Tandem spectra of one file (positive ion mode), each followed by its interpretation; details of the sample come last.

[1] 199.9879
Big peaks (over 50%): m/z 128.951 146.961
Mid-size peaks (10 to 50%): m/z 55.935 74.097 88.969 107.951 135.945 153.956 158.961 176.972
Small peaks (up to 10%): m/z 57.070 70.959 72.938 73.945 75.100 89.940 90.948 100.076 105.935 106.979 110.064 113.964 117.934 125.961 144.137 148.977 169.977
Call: Reads as inorganic or metal-containing ion. RT 536 s.

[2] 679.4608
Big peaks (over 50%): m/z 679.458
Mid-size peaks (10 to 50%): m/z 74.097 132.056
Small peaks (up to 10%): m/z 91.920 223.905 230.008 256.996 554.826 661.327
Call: Composition C33H68NaO12+; not identified further. This ion alone may not settle the call. RT 537 s.

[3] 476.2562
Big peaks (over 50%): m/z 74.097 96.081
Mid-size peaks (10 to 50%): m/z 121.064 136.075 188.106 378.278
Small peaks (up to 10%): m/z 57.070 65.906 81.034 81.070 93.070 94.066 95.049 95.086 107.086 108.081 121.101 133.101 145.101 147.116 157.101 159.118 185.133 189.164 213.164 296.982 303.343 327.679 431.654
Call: By mass alone: 145.101 C11H13+, 121.101 C9H13+, 108.081 C7H10N+, 107.086 C8H11+, 96.081 C6H10N+, 95.086 C7H11+, 95.049 C6H7O+, 94.066 C6H8N+, 93.070 C7H9+, 81.070 C6H9+, 81.034 C5H5O+, 74.097 C4H12N+, 57.070 C4H9+. No confident formula. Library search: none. RT 537 s.

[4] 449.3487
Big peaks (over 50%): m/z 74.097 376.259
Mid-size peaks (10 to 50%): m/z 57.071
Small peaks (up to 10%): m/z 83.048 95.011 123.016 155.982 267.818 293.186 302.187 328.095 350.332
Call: Tentative formulas, best first: C25H45N4O3+ (score 0.52, explains 61%). Top candidate: [M+H]+ of C25H44N4O3. Assuming C25H45N4O3+: fragment formulas: 376.259 C21H34N3O3+, 293.186 C16H25N2O3+, 74.097 C4H12N+, 57.071 C4H9+. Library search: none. RT 538 s.

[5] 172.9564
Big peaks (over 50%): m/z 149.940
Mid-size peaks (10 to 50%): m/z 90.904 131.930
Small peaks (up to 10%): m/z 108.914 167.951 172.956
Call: Reads as inorganic or metal-containing ion. RT 543 s.

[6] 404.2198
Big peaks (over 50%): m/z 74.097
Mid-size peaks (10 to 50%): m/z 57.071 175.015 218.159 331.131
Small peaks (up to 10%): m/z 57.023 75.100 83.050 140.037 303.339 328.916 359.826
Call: By mass alone: 83.050 C5H7O+, 74.097 C4H12N+. No confident formula. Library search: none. RT 544 s.

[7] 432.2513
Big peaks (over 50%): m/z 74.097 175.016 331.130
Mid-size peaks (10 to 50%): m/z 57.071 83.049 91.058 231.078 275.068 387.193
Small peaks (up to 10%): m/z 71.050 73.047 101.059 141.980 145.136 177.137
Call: Mass differences fit C2H7N to 387.193. By mass alone: 83.049 C5H7O+, 74.097 C4H12N+, 71.050 C4H7O+. No confident formula. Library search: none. RT 544 s.

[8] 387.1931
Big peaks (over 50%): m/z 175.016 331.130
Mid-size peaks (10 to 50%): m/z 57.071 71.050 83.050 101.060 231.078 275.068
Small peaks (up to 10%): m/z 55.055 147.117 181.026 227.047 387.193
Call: Best ion formula, uncertain: C21H27N2O5+. RT 545 s.
Annotated peaks: 57.071: C4H9+; 71.050: C4H7O+; 83.050: C5H7O+; 101.060: C5H9O2+; 231.078: C12H11N2O3+; 275.068: C13H11N2O5+; 331.130: C17H19N2O5+ (C4H8 lost); 387.193: C21H27N2O5+ (precursor)

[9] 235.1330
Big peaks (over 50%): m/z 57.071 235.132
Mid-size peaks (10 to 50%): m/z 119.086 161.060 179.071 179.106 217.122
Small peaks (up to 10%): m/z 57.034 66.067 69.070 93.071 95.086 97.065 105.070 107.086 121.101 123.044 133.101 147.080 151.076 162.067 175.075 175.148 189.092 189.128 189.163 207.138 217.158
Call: Mass differences fit H2O to 217.122, C4H8 to 179.071. By mass alone: 151.076 C9H11O2+, 133.101 C10H13+, 123.044 C7H7O2+, 121.101 C9H13+, 119.086 C9H11+, 107.086 C8H11+, 69.070 C5H9+. No confident formula. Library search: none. RT 547 s.

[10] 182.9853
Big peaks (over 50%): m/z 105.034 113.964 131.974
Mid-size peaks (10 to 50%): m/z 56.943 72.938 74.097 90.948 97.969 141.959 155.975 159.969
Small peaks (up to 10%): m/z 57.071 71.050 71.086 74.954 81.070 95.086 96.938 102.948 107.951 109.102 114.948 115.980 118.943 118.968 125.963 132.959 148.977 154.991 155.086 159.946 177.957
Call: Reads as inorganic or metal-containing ion. RT 548 s.

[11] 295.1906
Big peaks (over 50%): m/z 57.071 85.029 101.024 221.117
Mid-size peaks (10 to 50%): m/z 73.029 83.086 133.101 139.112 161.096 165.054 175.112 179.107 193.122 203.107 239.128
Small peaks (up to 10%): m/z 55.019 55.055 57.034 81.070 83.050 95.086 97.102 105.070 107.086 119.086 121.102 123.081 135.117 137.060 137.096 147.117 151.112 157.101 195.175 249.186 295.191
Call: C17H27O4+; most likely C17H26O4 as [M+H]+. No structure assigned. RT 549 s.
Annotated peaks: 55.019: C3H3O+; 57.071: C4H9+; 73.029: C3H5O2+; 83.050: C5H7O+; 83.086: C6H11+; 85.029: C4H5O2+; 101.024: C4H5O3+; 107.086: C8H11+; 119.086: C9H11+; 121.102: C9H13+; 133.101: C10H13+; 137.060: C8H9O2+; 137.096: C9H13O+; 139.112: C9H15O+; 147.117: C11H15+; 161.096: C11H13O+; 165.054: C9H9O3+; 175.112: C12H15O+; 179.107: C11H15O2+; 193.122: C12H17O2+; 221.117: C13H17O3+ (C4H10O lost); 239.128: C13H19O4+ (C4H8 lost); 295.191: C17H27O4+ (precursor)

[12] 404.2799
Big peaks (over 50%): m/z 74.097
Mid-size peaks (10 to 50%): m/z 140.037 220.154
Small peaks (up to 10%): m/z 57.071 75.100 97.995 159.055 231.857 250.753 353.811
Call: Best ion formula, uncertain: C24H38NO4+. This ion alone may not settle the call. RT 549 s.
Annotated peaks: 57.071: C4H9+; 74.097: C4H12N+; 220.154: C10H22NO4+

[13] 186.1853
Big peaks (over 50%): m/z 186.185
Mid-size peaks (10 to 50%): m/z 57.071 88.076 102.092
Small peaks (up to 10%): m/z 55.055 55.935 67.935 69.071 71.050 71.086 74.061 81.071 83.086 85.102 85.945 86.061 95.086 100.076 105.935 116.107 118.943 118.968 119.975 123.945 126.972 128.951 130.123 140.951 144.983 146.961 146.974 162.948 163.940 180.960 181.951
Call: [M+H]+ of C11H23NO; probably undecanamide, CCCCCCCCCCC(N)=O or a near isomer. Likely class: Fatty Acyls. RT 551 s.
Ranked candidates for C11H23NO [M+H]+: undecanamide, CCCCCCCCCCC(N)=O (0.73); none of these (0.27)
Annotated peaks: 57.071: C4H9+; 69.071: C5H9+; 71.050: C4H7O+; 71.086: C5H11+; 74.061: C3H8NO+; 83.086: C6H11+; 85.102: C6H13+; 88.076: C4H10NO+ (C7H14 lost); 100.076: C5H10NO+ (C6H14 lost); 102.092: C5H12NO+ (C6H12 lost); 116.107: C6H14NO+ (C5H10 lost); 130.123: C7H16NO+ (C4H8 lost); 186.185: C11H24NO+ (precursor)

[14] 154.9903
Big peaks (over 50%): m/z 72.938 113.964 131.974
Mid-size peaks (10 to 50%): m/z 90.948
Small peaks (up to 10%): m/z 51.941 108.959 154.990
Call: Reads as inorganic or metal-containing ion. RT 554 s.

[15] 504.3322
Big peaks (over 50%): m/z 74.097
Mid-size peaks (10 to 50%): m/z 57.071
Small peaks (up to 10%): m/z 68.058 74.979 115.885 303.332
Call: Best ion formula, uncertain: C29H46NO6+. This scan alone may not settle the call. RT 557 s.
Annotated peaks: 57.071: C4H9+; 74.097: C4H12N+

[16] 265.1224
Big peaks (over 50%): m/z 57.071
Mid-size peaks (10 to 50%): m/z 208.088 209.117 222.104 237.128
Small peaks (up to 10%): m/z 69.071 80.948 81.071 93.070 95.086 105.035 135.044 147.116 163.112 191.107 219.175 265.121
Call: Best ion formula, uncertain: C18H17O2+. RT 559 s.
Annotated peaks: 57.071: C4H9+; 135.044: C8H7O2+; 208.088: C15H12O+•; 222.104: C16H14O+•; 237.128: C17H17O+ (CO lost); 265.121: C18H17O2+ (precursor)

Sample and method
Source given for the study: environmental samples
MS platform: Q Exactive
Run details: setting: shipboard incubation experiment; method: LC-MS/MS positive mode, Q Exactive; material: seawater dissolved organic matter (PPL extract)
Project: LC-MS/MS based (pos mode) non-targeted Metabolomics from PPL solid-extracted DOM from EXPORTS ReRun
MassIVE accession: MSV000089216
